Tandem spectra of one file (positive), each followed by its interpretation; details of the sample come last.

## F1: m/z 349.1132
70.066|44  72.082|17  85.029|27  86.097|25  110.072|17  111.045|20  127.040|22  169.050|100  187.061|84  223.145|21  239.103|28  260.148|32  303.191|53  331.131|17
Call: Mass differences fit C6H10O5 to 187.061, C6H12O6 to 169.050. Small ions: 127.040 C6H7O3+, 111.045 C6H7O2+, 110.072 C5H8N3+, 86.097 C5H12N+, 85.029 C4H5O2+, 70.066 C4H8N+. Retention time: 378 s.

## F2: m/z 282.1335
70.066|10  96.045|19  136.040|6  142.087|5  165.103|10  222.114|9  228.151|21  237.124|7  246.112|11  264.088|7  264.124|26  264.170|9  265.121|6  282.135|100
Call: Tentative composition C14H20NO5+. Estimated probability 0.72. Retention time: 378 s.
Peak formulas, by exact mass: 282.135 = C14H20NO5+ (precursor) | 264.124 = C14H18NO4+ | 222.114 = C12H16NO3+ | 142.087 = C7H12NO2+ | 136.040 = C7H6NO2+ | 96.045 = C5H6NO+ | 70.066 = C4H8N+

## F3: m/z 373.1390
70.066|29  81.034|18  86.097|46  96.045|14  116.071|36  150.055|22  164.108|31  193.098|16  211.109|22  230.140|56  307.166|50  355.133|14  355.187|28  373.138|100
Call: Small ions: 164.108 C10H14NO+, 116.071 C5H10NO2+, 96.045 C5H6NO+, 86.097 C5H12N+, 81.034 C5H5O+, 70.066 C4H8N+. Retention time: 378 s.

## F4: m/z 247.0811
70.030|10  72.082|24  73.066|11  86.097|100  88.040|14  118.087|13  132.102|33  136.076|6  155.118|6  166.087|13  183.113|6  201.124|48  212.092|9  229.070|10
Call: Small ions: 88.040 C3H6NO2+, 73.066 C4H9O+, 72.082 C4H10N+, 70.030 C3H4NO+. Retention time: 378 s.

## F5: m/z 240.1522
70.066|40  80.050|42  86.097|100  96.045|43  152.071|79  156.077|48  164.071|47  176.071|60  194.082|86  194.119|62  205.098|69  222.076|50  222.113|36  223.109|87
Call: Small ions: 86.097 C5H12N+, 80.050 C5H6N+, 70.066 C4H8N+. Retention time: 378 s.

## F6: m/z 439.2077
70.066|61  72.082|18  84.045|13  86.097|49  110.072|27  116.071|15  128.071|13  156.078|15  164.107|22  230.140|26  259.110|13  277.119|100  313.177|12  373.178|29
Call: Small ions: 156.078 C6H10N3O2+, 128.071 C6H10NO2+, 116.071 C5H10NO2+, 110.072 C5H8N3+, 86.097 C5H12N+, 84.045 C4H6NO+, 72.082 C4H10N+, 70.066 C4H8N+. Retention time: 378 s.

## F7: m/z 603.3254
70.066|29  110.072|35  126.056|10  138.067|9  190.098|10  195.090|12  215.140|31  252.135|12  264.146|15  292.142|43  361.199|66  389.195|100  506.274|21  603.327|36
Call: Small ions: 138.067 C6H8N3O+, 126.056 C6H8NO2+, 110.072 C5H8N3+, 70.066 C4H8N+. Retention time: 378 s.

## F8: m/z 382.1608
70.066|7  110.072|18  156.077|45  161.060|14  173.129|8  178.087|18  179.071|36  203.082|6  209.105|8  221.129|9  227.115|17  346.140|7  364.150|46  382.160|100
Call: Small ions: 173.129 C8H17N2O2+, 156.077 C6H10N3O2+, 110.072 C5H8N3+, 70.066 C4H8N+. Retention time: 379 s.

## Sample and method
Source given for the study: cereal vinegar sediment (food)
Mass spectrometer: Q Exactive HF-X
Study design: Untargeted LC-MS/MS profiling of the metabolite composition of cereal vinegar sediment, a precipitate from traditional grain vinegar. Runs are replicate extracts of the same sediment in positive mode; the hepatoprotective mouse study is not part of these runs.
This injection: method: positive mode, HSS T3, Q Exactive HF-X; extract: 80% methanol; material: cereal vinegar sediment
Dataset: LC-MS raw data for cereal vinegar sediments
Tags: cereal vinegar sediment, LC-MS
